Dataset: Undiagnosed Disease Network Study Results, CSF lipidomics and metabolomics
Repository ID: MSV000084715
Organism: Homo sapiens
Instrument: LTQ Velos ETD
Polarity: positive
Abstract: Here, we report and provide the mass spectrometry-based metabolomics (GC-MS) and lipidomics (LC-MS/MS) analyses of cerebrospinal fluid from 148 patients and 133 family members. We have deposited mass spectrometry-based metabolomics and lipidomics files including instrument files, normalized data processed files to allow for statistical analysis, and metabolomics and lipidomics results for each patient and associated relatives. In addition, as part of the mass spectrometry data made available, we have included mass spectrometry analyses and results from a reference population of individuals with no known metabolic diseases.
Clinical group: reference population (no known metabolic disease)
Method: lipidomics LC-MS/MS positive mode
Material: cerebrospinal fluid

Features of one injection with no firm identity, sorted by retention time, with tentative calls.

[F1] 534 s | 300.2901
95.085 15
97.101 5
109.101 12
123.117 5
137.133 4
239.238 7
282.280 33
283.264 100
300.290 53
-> Likely Palmitoylethanolamide, CCCCCCCCCCCCCCCC(=O)NCCO or a close isomer (C18H37NO2, [M+H]+). Likely class: Organonitrogen compounds. Confidence 0.74.
Fragment ions: 95.085 C7H11+; 97.101 C7H13+; 109.101 C8H13+; 123.117 C9H15+; 239.238 C16H31O+ (C2H7NO lost); 282.280 C18H36NO+ (H2O lost); 283.264 C18H35O2+ (NH3 lost); 300.290 C18H38NO2+ precursor
Chance of each structure for C18H37NO2 [M+H]+: 74% Palmitoylethanolamide, CCCCCCCCCCCCCCCC(=O)NCCO; 4% 2-aminoethyl hexadecanoate, CCCCCCCCCCCCCCCC(=O)OCCN; 22% something else

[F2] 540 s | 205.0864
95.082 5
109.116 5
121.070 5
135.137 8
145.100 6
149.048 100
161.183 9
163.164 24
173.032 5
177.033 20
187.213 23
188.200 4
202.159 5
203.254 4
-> Best ion formula, uncertain: C12H13O3+. This scan alone may not settle the call. Much of the strong signal is not assigned to this ion.

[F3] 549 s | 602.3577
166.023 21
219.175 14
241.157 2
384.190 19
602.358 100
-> [M+Na]+ of C34H49N3O5, probably Cn1c(=O)n(Cc2cc(C(C)(C)C)c(O)c(C(C)(C)C)c2)c(=O)n(Cc2cc(C(C)(C)C)c(O)c(C(C)(C)C)c2)c1=O. Likely class: Benzene and substituted derivatives. Confidence 0.77.
Fragment ions: 166.023 C4H5N3NaO3+; 219.175 C15H23O+ (*Cc1cc(C(C)(C)C)c(O)c(C(C)(C)C)c1); 241.157 C15H22NaO+; 384.190 C19H27N3NaO4+; 602.358 C34H49N3NaO5+ precursor
Chance of each structure for C34H49N3O5 [M+Na]+: 77% Cn1c(=O)n(Cc2cc(C(C)(C)C)c(O)c(C(C)(C)C)c2)c(=O)n(Cc2cc(C(C)(C)C)c(O)c(C(C)(C)C)c2)c1=O; 23% something else

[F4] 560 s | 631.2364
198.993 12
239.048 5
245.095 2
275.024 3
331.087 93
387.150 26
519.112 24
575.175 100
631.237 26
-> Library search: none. Candidate ion formulas, none certain: C36H41O6P2+ (score 0.11, explains 100%). Mass differences fit C4H8 to 575.175.

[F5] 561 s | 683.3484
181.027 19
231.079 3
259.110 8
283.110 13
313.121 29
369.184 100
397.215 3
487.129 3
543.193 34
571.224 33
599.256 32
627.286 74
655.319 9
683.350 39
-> Best ion formula, uncertain: C35H57O9P2+. This ion alone may not settle the call. Confidence 0.72.
Fragment ions: 181.027 C5H10O5P+; 259.110 C12H20O4P+; 283.110 C14H20O4P+; 313.121 C15H22O5P+; 369.184 C19H30O5P+; 543.193 C25H37O9P2+; 571.224 C27H41O9P2+; 599.256 C29H45O9P2+ (C6H12 lost); 627.286 C31H49O9P2+ (C4H8 lost); 655.319 C33H53O9P2+ (C2H4 lost); 683.350 C35H57O9P2+ precursor

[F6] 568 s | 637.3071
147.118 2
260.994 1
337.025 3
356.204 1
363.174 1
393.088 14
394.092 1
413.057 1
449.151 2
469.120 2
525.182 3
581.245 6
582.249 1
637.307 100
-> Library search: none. Formula: undetermined. Mass differences fit C4H8 to 581.245. By mass alone: 147.118 C11H15+.

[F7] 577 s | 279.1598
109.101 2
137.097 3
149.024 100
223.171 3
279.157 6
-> Tentatively Dibutyl phthalate, CCCCOC(=O)c1ccccc1C(=O)OCCCC or a related isomer (C16H22O4, [M+H]+). Likely class: Benzene and substituted derivatives. Confidence 0.51.
Fragment ions: 149.024 C8H5O3+; 279.157 C16H23O4+ precursor
Chance of each structure for C16H22O4 [M+H]+: 51% Dibutyl phthalate, CCCCOC(=O)c1ccccc1C(=O)OCCCC; 7% Diisobutyl phthalate, CC(C)COC(=O)c1ccccc1C(=O)OCC(C)C; 5% MEHP, CCCCC(CC)COC(=O)c1ccccc1C(=O)O; 37% something else

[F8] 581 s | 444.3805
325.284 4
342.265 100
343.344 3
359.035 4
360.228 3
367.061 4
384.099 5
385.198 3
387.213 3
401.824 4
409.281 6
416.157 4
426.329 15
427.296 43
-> Best ion formula, uncertain: C24H50N3O4+. This scan alone may not settle the call. Confidence 0.78.
Fragment ions: 342.265 C19H36NO4+

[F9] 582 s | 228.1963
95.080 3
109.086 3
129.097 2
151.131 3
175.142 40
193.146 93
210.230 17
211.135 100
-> Best ion formula, uncertain: C13H26NO2+. This scan alone may not settle the call. Much of the strong signal is not assigned to this ion.

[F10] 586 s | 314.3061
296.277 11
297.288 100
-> The ion is C19H40NO2+. Much of the strong signal is not assigned to this ion.

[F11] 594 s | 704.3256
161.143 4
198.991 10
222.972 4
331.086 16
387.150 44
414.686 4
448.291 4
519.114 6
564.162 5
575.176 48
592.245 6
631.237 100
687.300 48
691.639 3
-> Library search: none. Candidate ion formulas, none certain: C34H51NNaO13+ (score 0.40, explains 72%). Mass differences fit NH3 to 687.300.

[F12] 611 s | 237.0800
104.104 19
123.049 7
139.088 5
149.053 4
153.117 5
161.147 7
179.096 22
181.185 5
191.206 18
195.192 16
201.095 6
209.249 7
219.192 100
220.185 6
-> Best ion formula, uncertain: C12H14ClN2O+. This scan alone may not settle the call. Much of the strong signal is not assigned to this ion.

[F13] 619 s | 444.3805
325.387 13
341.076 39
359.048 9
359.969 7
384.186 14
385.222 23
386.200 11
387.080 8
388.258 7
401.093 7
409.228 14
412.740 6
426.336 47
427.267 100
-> Likely siloxane background ion. This scan alone may not settle the call. Confidence 0.93.

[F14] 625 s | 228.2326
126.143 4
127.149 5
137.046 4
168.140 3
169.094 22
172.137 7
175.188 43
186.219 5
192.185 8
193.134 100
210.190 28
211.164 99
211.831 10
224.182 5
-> Best ion formula, uncertain: C14H30NO+. This scan alone may not settle the call.

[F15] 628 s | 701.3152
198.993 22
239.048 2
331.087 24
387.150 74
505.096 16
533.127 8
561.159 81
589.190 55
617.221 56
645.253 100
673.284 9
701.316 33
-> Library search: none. Candidate ion formulas, none certain: C35H50NaO13+ (score 0.61, explains 93%). If right, neutral C35H50O13, [M+Na]+. Assuming C35H50NaO13+: assigned ions: 673.284 C33H46NaO13+, 645.253 C31H42NaO13+, 617.221 C29H38NaO13+, 589.190 C27H34NaO13+, 561.159 C25H30NaO13+, 533.127 C23H26NaO13+, 505.096 C21H22NaO13+, 387.150 C14H27O12+, 331.087 C10H19O12+. Mass differences fit C4H8 to 645.253.
